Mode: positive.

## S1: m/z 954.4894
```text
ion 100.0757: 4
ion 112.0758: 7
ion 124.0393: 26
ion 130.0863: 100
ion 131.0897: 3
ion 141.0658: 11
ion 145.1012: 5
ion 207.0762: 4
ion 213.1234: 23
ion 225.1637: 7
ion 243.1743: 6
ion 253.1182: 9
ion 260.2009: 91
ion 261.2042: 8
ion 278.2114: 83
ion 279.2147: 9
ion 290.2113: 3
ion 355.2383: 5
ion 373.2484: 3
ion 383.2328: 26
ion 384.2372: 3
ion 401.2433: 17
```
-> Fragments with one fitting formula: 145.1012 C11H13+, 141.0658 C6H9N2O2+, 112.0758 C6H10NO+. tR 330 s.

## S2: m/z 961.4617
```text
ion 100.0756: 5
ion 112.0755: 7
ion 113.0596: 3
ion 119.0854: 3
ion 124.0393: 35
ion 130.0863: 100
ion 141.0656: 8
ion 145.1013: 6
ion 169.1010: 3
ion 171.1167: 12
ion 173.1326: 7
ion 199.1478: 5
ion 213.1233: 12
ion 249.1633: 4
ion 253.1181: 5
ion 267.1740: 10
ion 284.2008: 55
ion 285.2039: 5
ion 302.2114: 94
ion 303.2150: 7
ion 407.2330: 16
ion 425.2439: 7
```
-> Fragments with one fitting formula: 173.1326 C13H17+, 171.1167 C13H15+, 145.1013 C11H13+, 141.0656 C6H9N2O2+. tR 347 s.

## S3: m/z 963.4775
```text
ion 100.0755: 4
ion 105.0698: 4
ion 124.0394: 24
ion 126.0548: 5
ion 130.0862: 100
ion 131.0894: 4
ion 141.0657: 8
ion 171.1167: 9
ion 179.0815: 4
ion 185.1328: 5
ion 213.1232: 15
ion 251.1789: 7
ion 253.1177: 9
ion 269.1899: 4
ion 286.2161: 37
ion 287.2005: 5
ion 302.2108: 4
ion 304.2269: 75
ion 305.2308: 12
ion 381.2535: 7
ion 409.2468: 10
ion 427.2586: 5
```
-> Fragments with one fitting formula: 171.1167 C13H15+, 141.0657 C6H9N2O2+, 124.0394 C6H6NO2+. tR 354 s.

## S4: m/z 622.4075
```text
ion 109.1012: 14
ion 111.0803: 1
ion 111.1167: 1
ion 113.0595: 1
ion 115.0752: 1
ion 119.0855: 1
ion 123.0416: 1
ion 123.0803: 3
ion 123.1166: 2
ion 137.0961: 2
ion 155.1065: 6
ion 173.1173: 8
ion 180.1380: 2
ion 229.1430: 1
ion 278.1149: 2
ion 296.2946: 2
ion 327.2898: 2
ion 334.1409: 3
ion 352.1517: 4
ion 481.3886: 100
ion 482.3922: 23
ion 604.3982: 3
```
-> Tentative composition C31H61NO9P+. Likely class: Glycerophospholipids. tR 482 s.
Peaks: 109.1012: C8H13+ | 155.1065: C9H15O2+ | 173.1173: C9H17O3+ | 352.1517: C14H27NO7P+ | 481.3886: C29H53O5+

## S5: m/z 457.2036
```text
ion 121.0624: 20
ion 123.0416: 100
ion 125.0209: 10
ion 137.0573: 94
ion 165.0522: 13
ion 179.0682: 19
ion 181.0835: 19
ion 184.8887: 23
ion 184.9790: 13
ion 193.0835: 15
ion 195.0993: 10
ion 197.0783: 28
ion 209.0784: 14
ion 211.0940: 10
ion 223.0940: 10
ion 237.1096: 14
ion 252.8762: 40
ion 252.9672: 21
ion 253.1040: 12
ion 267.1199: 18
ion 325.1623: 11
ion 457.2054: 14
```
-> Ion C20H34NaO10+, likely [M+Na]+ of C20H34O10; structure open. tR 646 s.
Peaks: 121.0624: C6H10NaO+ | 123.0416: C5H8NaO2+ | 125.0209: C4H6NaO3+ | 137.0573: C6H10NaO2+ | 165.0522: C7H10NaO3+ | 179.0682: C8H12NaO3+ | 181.0835: C8H14NaO3+ | 193.0835: C9H14NaO3+ | 195.0993: C9H16NaO3+ | 197.0783: C8H14NaO4+ | 209.0784: C9H14NaO4+ | 211.0940: C9H16NaO4+ | 223.0940: C10H16NaO4+ | 237.1096: C11H18NaO4+ | 253.1040: C11H18NaO5+ | 267.1199: C12H20NaO5+ | 325.1623: C15H26NaO6+ | 457.2054: precursor

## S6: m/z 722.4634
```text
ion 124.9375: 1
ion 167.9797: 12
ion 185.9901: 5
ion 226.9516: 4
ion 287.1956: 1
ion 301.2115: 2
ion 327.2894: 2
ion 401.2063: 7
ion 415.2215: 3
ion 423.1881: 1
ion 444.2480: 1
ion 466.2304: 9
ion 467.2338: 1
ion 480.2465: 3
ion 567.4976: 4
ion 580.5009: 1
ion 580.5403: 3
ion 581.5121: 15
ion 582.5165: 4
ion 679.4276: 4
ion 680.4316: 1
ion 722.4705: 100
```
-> Not annotated. tR 646 s.

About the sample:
Organism: Streptomyces sp.
Instrument: Q Exactive
Method: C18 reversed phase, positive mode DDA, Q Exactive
Material: culture extract
Medium: ISP-2 agar
Extract: methanol
Time: 14 days
Project: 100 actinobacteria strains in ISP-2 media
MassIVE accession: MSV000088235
